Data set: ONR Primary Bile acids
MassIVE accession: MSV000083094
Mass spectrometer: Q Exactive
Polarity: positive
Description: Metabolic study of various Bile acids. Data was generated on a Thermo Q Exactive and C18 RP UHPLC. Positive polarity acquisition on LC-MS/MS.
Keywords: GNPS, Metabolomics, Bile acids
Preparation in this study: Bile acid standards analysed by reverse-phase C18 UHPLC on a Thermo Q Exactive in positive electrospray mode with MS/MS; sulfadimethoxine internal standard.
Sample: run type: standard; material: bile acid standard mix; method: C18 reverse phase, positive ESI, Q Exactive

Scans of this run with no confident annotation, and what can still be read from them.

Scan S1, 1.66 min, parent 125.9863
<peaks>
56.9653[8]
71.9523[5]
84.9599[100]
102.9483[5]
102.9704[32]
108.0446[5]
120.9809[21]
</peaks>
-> Likely calcium adduct ion: CaC3H4NO2+. Estimated probability 0.65.

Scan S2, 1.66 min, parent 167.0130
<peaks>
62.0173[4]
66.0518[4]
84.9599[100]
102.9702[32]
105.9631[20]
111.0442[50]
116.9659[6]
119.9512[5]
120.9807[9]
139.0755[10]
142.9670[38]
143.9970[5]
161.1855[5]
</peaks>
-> Likely calcium adduct ion: CaC5H7N2O2+. Estimated probability 0.71.

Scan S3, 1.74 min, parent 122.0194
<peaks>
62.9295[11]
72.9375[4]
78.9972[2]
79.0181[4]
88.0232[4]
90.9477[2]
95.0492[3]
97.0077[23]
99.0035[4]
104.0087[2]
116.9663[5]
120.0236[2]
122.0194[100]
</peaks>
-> Formula: undetermined. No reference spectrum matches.

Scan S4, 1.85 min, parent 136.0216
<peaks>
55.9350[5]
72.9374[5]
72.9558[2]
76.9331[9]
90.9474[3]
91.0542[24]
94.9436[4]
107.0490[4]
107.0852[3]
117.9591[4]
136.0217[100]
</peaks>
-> Reads as inorganic or metal-containing ion. Estimated probability 0.80.

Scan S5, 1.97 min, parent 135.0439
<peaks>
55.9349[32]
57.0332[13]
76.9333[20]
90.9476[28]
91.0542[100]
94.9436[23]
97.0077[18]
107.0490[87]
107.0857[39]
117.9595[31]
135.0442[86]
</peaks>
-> Ion formula probably C8H7O2+.

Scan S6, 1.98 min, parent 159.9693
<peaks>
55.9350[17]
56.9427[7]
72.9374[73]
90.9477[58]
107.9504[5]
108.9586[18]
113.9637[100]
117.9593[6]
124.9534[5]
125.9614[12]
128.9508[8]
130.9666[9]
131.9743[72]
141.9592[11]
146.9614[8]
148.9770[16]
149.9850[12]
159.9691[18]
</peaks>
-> Reads as inorganic or metal-containing ion. Estimated probability 0.80.

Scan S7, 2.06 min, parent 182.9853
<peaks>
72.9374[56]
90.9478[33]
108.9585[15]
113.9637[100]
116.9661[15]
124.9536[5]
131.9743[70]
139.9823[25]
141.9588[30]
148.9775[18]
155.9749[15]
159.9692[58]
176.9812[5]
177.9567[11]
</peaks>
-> Reads as inorganic or metal-containing ion. Estimated probability 0.80.

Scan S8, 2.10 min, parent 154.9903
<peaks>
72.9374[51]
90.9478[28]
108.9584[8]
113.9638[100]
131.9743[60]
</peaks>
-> Reads as inorganic or metal-containing ion. Estimated probability 0.80.

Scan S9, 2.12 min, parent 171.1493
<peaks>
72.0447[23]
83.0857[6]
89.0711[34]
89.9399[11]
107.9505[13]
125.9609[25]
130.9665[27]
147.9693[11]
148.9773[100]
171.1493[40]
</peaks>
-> Ion formula probably C9H19N2O+. Much of the strong signal is not assigned to this ion.

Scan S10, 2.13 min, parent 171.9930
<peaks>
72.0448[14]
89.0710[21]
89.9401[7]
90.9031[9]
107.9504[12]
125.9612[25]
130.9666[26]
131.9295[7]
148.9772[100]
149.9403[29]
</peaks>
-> Reads as inorganic or metal-containing ion. Estimated probability 0.80.

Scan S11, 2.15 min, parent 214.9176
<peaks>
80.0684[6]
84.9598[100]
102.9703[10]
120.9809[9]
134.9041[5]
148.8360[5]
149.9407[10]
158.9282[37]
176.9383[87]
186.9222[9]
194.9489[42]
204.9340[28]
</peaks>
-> Reads as inorganic or metal-containing ion. Estimated probability 0.80.

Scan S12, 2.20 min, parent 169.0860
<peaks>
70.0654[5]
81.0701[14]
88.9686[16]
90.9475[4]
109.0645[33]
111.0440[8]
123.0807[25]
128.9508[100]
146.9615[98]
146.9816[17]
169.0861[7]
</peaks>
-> Ion formula C9H13O3+; adduct and structure open. Much of the strong signal is not assigned to this ion.

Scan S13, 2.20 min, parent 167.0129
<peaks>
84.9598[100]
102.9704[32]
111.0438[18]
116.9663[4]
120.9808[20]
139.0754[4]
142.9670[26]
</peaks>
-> Likely calcium adduct ion: CaC5H7N2O2+. Estimated probability 0.71.

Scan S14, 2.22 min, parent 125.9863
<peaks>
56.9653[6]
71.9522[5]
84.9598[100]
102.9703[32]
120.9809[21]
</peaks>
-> Likely calcium adduct ion: CaC3H4NO2+. Estimated probability 0.65.

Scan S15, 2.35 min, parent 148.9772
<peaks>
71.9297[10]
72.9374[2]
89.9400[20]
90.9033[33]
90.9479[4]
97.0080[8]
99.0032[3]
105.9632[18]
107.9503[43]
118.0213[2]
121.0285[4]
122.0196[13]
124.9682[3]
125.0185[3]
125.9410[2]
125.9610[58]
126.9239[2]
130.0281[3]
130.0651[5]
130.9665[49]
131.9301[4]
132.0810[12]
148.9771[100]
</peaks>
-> Reads as inorganic or metal-containing ion. Estimated probability 0.80.

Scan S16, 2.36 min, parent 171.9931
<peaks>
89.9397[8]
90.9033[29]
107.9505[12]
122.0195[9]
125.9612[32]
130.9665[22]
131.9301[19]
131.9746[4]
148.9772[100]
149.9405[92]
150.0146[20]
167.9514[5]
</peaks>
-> Reads as inorganic or metal-containing ion. Estimated probability 0.80.
